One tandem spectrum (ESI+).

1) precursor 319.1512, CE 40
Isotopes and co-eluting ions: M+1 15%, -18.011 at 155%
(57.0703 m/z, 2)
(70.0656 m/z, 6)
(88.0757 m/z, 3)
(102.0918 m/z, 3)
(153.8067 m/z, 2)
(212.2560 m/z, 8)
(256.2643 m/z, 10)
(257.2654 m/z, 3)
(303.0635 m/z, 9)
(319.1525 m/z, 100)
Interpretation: Low-mass fragments fit 102.0918 C5H12NO+, 88.0757 C4H10NO+, 70.0656 C4H8N+, 57.0703 C4H9+. Often a marker: 70.0656 (proline immonium); isomers are possible. No formula scored well. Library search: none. RT 7.1 min.

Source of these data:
Source: Homo sapiens
Mass spectrometer: Thermo Q Exactive HF-X Orbitrap
Strain: SNU-668 Erastin-resistant
Genotype: ESRP1 knockdown (shRNA)
Method: positive ion mode
Material: gastric cancer cells
Sample metadata: sample source: siESRP1_2; treatment: Knockout
Dataset: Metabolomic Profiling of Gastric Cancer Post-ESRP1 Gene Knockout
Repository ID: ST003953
